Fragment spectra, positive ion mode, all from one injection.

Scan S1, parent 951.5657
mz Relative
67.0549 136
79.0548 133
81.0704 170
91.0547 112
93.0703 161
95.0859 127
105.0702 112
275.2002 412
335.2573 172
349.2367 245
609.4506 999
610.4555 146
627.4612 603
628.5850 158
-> Losses from the precursor: C12H20O10 to 627.4612. Fragments with one fitting formula: 105.0702 C8H9+, 95.0859 C7H11+, 93.0703 C7H9+, 91.0547 C7H7+, 81.0704 C6H9+, 79.0548 C6H7+. Retention time: 789 s.

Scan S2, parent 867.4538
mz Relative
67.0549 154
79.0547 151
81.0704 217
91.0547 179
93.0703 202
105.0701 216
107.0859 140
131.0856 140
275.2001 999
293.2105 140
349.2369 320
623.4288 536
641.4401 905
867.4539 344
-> Fragments with one fitting formula: 131.0856 C10H11+, 107.0859 C8H11+, 105.0701 C8H9+, 93.0703 C7H9+, 91.0547 C7H7+, 81.0704 C6H9+, 79.0547 C6H7+. Retention time: 791 s.

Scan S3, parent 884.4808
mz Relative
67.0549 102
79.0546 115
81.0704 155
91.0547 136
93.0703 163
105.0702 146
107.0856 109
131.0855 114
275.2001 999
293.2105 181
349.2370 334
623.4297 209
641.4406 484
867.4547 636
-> Fragments with one fitting formula: 131.0855 C10H11+, 107.0856 C8H11+, 105.0702 C8H9+, 93.0703 C7H9+, 91.0547 C7H7+, 81.0704 C6H9+, 79.0546 C6H7+. Retention time: 793 s.

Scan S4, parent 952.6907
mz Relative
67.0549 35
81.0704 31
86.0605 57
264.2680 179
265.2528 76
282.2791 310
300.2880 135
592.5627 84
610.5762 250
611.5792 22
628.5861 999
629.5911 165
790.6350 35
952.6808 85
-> The ion is C50H98NO15+. Retention time: 800 s.

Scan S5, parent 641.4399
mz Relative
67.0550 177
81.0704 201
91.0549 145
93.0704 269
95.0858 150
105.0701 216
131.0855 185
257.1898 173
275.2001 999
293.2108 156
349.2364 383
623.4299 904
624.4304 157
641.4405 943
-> Tentative composition C39H61O7+. Retention time: 802 s.
Assigned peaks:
- 67.0550 C5H7+
- 81.0704 C6H9+
- 91.0549 C7H7+
- 93.0704 C7H9+
- 95.0858 C7H11+
- 105.0701 C8H9+
- 131.0855 C10H11+
- 257.1898 C18H25O+
- 275.2001 C18H27O2+
- 293.2108 C18H29O3+
- 623.4299 C39H59O6+ (H2O lost)
- 641.4405 precursor
Possible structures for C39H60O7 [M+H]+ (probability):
- CCC=CCC1C(=O)C=CC1CCCCCCCC(=O)OCC(CO)OC(=O)CCCCCCCC1C=CC(=O)C1CC=CCC (in silico) (0.13)
- CCC=CCC1C(=O)C=CC1CCCCCCCC(=O)OCC(O)COC(=O)CCCCCCCC1C=CC(=O)C1CC=CCC (in silico) (0.04)
- something else (0.83)

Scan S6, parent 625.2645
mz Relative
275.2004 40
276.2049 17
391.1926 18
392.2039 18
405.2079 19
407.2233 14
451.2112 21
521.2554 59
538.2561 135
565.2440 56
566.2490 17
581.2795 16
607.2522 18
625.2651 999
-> Tentative composition C35H37N4O7+. Retention time: 803 s.
Assigned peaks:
- 275.2004 C18H27O2+
- 391.1926 C26H23N4+
- 451.2112 C27H31O6+ (C8H6N4O lost)
- 565.2440 C33H33N4O5+ (C2H4O2 lost)
- 625.2651 precursor

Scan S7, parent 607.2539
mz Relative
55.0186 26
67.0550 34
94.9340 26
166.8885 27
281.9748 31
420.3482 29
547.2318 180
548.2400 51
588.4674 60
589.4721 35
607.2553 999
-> Tentative composition C35H35N4O6+. This ion alone may not settle the call. Retention time: 804 s.

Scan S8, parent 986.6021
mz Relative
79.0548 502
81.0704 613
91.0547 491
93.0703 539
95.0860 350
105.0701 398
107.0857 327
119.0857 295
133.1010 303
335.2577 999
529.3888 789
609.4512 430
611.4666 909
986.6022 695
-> Fragments with one fitting formula: 133.1010 C10H13+, 119.0857 C9H11+, 107.0857 C8H11+, 105.0701 C8H9+, 95.0860 C7H11+, 93.0703 C7H9+, 91.0547 C7H7+, 81.0704 C6H9+, 79.0548 C6H7+. Retention time: 805 s.

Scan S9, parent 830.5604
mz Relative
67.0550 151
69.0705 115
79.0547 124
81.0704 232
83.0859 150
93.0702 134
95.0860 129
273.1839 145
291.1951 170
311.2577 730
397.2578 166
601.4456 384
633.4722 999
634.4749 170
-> Fragments with one fitting formula: 95.0860 C7H11+, 93.0702 C7H9+, 83.0859 C6H11+, 81.0704 C6H9+, 79.0547 C6H7+, 69.0705 C5H9+. Retention time: 812 s.

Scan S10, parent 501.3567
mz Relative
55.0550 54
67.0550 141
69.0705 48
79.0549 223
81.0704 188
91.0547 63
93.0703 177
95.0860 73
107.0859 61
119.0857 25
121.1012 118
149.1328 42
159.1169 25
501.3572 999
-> Tentative composition C31H49O5+. Retention time: 814 s.
Assigned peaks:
- 55.0550 C4H7+
- 67.0550 C5H7+
- 69.0705 C5H9+
- 79.0549 C6H7+
- 81.0704 C6H9+
- 91.0547 C7H7+
- 93.0703 C7H9+
- 95.0860 C7H11+
- 107.0859 C8H11+
- 119.0857 C9H11+
- 121.1012 C9H13+
- 149.1328 C11H17+
- 159.1169 C12H15+
- 501.3572 precursor

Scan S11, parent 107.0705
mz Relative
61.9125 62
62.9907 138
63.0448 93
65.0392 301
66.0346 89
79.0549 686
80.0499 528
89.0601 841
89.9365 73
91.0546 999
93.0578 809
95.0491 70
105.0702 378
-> The ion is C4H11O3+. Some main peaks are unassigned, so the spectrum may be mixed. Retention time: 814 s.

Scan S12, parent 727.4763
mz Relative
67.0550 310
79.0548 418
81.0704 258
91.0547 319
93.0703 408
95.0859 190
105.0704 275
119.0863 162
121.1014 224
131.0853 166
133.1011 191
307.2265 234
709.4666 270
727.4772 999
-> Ranked ion formulas (unconfirmed): C43H67O9+ 0.81. Top candidate: [M+H]+ of C43H66O9. If C43H67O9+: main product ions: 709.4666 C43H65O8+, 307.2265 C19H31O3+, 133.1011 C10H13+, 131.0853 C10H11+, 121.1014 C9H13+, 119.0863 C9H11+, 105.0704 C8H9+, 95.0859 C7H11+, 93.0703 C7H9+, 91.0547 C7H7+, 81.0704 C6H9+, 79.0548 C6H7+, 67.0550 C5H7+. Losses from the precursor: H2O to 709.4666. Retention time: 814 s.

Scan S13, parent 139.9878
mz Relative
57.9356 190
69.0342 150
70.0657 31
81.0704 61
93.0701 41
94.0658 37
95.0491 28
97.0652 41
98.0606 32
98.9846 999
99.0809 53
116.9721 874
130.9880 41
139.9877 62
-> Unknown. Retention time: 816 s.

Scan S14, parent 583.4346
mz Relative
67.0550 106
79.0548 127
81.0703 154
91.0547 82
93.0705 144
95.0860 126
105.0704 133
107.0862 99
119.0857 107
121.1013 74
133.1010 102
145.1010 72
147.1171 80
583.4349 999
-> Tentative composition C37H59O5+. Retention time: 822 s.
Assigned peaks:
- 67.0550 C5H7+
- 79.0548 C6H7+
- 81.0703 C6H9+
- 91.0547 C7H7+
- 93.0705 C7H9+
- 95.0860 C7H11+
- 105.0704 C8H9+
- 107.0862 C8H11+
- 119.0857 C9H11+
- 121.1013 C9H13+
- 133.1010 C10H13+
- 145.1010 C11H13+
- 147.1171 C11H15+
- 583.4349 precursor

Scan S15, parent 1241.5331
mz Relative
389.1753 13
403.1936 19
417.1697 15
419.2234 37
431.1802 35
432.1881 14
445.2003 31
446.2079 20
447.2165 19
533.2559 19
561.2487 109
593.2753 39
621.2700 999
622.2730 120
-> Tentative composition C72H73N8O12+. Some main peaks are unassigned, so the spectrum may be mixed. Retention time: 824 s.

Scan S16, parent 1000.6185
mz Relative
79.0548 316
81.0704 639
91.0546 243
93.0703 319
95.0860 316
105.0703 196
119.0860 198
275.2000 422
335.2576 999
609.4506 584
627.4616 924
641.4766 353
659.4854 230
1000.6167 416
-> Fragments with one fitting formula: 119.0860 C9H11+, 105.0703 C8H9+, 95.0860 C7H11+, 93.0703 C7H9+, 91.0546 C7H7+, 81.0704 C6H9+, 79.0548 C6H7+. Retention time: 824 s.

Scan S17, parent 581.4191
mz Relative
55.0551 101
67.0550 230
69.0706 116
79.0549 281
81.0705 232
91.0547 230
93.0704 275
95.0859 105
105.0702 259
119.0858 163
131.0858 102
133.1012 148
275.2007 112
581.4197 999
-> Ranked ion formulas (unconfirmed): C37H57O5+ 0.75. If C37H57O5+: fragment formulas: 275.2007 C18H27O2+, 133.1012 C10H13+, 131.0858 C10H11+, 119.0858 C9H11+, 105.0702 C8H9+, 95.0859 C7H11+, 93.0704 C7H9+, 91.0547 C7H7+, 81.0705 C6H9+, 79.0549 C6H7+, 69.0706 C5H9+, 67.0550 C5H7+, 55.0551 C4H7+. Retention time: 825 s.

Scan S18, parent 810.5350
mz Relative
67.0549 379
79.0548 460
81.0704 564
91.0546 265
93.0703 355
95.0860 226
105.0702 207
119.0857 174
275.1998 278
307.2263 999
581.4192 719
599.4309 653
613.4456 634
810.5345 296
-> Tentative composition C44H76NO12+. Retention time: 831 s.
Assigned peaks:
- 67.0549 C5H7+
- 79.0548 C6H7+
- 81.0704 C6H9+
- 91.0546 C7H7+
- 93.0703 C7H9+
- 95.0860 C7H11+
- 105.0702 C8H9+
- 119.0857 C9H11+
- 307.2263 C19H31O3+
- 599.4309 C37H59O6+
- 613.4456 C38H61O6+ (C6H15NO6 lost)
- 810.5345 precursor

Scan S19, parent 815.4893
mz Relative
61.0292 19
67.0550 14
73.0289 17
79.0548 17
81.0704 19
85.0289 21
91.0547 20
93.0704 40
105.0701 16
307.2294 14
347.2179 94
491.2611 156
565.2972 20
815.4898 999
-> Fragments with one fitting formula: 105.0701 C8H9+, 93.0704 C7H9+, 91.0547 C7H7+, 85.0289 C4H5O2+, 81.0704 C6H9+, 79.0548 C6H7+, 73.0289 C3H5O2+. Retention time: 833 s.

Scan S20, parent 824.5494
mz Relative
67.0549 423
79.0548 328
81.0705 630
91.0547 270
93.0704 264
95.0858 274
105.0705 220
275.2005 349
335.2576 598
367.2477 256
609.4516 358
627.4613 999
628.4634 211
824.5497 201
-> Fragments with one fitting formula: 105.0705 C8H9+, 95.0858 C7H11+, 93.0704 C7H9+, 91.0547 C7H7+, 81.0705 C6H9+, 79.0548 C6H7+. Retention time: 836 s.

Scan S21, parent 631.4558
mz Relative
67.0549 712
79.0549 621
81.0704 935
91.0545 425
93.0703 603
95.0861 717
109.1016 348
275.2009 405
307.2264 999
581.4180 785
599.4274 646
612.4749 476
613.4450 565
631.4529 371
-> Ion C38H63O7+, likely [M+H]+ of C38H62O7; structure open. Retention time: 836 s.
Assigned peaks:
- 67.0549 C5H7+
- 79.0549 C6H7+
- 81.0704 C6H9+
- 91.0545 C7H7+
- 93.0703 C7H9+
- 95.0861 C7H11+
- 109.1016 C8H13+
- 275.2009 C18H27O2+
- 307.2264 C19H31O3+
- 631.4529 precursor
Possible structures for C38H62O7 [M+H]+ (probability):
- CCCCCCCCCCCCC1=CC(C(=O)O)C2C(=O)C(C(=O)OC)=C(CCCCCCCCCCCC)C2C1C(=O)OC (0.10)
- CCCc1cc(C)c(CCCCCCCCC(=O)OCC(CO)OC(=O)CCCCCCCCc2oc(CCC)c(C)c2C)o1 (in silico) (0.08)
- CCCc1cc(C)c(CCCCCCCCC(=O)OC(CO)COC(=O)CCCCCCCCc2oc(CCC)c(C)c2C)o1 (in silico) (0.05)
- something else (0.77)

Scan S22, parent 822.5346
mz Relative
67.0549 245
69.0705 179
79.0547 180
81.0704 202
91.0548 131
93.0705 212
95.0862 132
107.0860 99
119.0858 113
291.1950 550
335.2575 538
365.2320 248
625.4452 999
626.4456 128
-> Ion C45H76NO12+, likely [M+NH4]+ of C45H72O12; structure open. Retention time: 837 s.
Assigned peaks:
- 67.0549 C5H7+
- 69.0705 C5H9+
- 79.0547 C6H7+
- 81.0704 C6H9+
- 91.0548 C7H7+
- 93.0705 C7H9+
- 95.0862 C7H11+
- 107.0860 C8H11+
- 119.0858 C9H11+
- 291.1950 C18H27O3+
- 335.2575 C21H35O3+
- 365.2320 C21H33O5+
- 625.4452 C39H61O6+ (C6H15NO6 lost)

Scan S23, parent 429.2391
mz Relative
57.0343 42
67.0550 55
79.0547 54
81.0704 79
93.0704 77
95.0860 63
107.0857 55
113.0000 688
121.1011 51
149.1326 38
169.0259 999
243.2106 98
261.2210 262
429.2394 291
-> Tentative composition C22H38O6P+. This ion alone may not settle the call. Retention time: 843 s.
Assigned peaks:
- 57.0343 C3H5O+
- 67.0550 C5H7+
- 79.0547 C6H7+
- 81.0704 C6H9+
- 93.0704 C7H9+
- 95.0860 C7H11+
- 107.0857 C8H11+
- 113.0000 CH6O4P+
- 121.1011 C9H13+
- 169.0259 C4H10O5P+
- 243.2106 C18H27+ (C4H11O6P lost)
- 261.2210 C18H29O+ (C4H9O5P lost)
- 429.2394 precursor

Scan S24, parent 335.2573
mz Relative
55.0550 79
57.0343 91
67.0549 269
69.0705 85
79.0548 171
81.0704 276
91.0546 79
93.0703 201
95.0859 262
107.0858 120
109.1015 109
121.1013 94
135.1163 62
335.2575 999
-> Tentatively the lipid MG 18:3 (C21H36O4, [M+H-H2O]+). Retention time: 844 s.
Assigned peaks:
- 55.0550 C4H7+
- 57.0343 C3H5O+
- 67.0549 C5H7+
- 69.0705 C5H9+
- 79.0548 C6H7+
- 81.0704 C6H9+
- 91.0546 C7H7+
- 93.0703 C7H9+
- 95.0859 C7H11+
- 107.0858 C8H11+
- 109.1015 C8H13+
- 121.1013 C9H13+
- 135.1163 C10H15+
- 335.2575 precursor

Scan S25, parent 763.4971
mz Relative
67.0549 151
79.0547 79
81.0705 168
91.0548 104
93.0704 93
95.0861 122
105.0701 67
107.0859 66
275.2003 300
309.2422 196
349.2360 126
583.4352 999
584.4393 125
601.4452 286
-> Losses from the precursor: C6H10O5 to 601.4452, C6H12O6 to 583.4352. Fragments with one fitting formula: 107.0859 C8H11+, 105.0701 C8H9+, 95.0861 C7H11+, 93.0704 C7H9+, 91.0548 C7H7+, 81.0705 C6H9+, 79.0547 C6H7+. Retention time: 845 s.

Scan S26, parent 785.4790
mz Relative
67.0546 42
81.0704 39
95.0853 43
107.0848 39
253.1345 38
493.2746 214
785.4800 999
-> Fragments with one fitting formula: 95.0853 C7H11+, 81.0704 C6H9+, 67.0546 C5H7+. Retention time: 846 s.

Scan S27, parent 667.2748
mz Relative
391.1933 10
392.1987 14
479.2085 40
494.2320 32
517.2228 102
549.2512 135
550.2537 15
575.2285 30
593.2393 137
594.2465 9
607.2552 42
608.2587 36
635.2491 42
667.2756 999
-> Tentative composition C37H39N4O8+. The call may need more than this one scan. Retention time: 848 s.
Assigned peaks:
- 549.2512 C33H33N4O4+ (C4H6O4 lost)
- 575.2285 C34H31N4O5+ (C3H8O3 lost)
- 593.2393 C34H33N4O6+ (C3H6O2 lost)
- 607.2552 C35H35N4O6+ (C2H4O2 lost)
- 635.2491 C36H35N4O7+ (CH4O lost)
- 667.2756 precursor

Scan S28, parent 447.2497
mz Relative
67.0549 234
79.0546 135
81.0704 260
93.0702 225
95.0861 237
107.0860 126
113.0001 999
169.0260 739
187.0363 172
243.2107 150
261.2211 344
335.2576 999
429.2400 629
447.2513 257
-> Ion C22H40O7P+, likely [M+H]+ of C22H39O7P; structure open. Likely class: Glycerophospholipids. Retention time: 850 s.
Assigned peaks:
- 67.0549 C5H7+
- 79.0546 C6H7+
- 81.0704 C6H9+
- 93.0702 C7H9+
- 95.0861 C7H11+
- 107.0860 C8H11+
- 113.0001 CH6O4P+
- 169.0260 C4H10O5P+
- 187.0363 C4H12O6P+
- 243.2107 C18H27+
- 261.2211 C18H29O+ (C4H11O6P lost)
- 335.2576 C21H35O3+ (CH5O4P lost)
- 429.2400 C22H38O6P+ (H2O lost)
- 447.2513 precursor
Possible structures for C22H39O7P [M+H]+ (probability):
- CCC=CCC=CCC=CCCCCCCCC(=O)OCC(O)COP(=O)(O)OC (in silico) (0.14)
- CCC=CCC=CCC=CCCCCCCCC(=O)OC(CO)COP(=O)(O)OC (in silico) (0.04)
- something else (0.82)

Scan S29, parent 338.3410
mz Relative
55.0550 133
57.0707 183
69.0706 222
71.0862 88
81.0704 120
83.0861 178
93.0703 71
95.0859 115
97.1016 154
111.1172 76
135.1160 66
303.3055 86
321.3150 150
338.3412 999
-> Ion C22H44NO+, likely [M+H]+ of C22H43NO; structure open. Likely class: Fatty Acyls. Retention time: 852 s.
Assigned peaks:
- 55.0550 C4H7+
- 57.0707 C4H9+
- 69.0706 C5H9+
- 71.0862 C5H11+
- 81.0704 C6H9+
- 83.0861 C6H11+
- 93.0703 C7H9+
- 95.0859 C7H11+
- 97.1016 C7H13+
- 111.1172 C8H15+
- 303.3055 C22H39+ (H2O + NH3 lost)
- 321.3150 C22H41O+ (NH3 lost)
- 338.3412 precursor

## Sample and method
Run type: pooled QC
Title: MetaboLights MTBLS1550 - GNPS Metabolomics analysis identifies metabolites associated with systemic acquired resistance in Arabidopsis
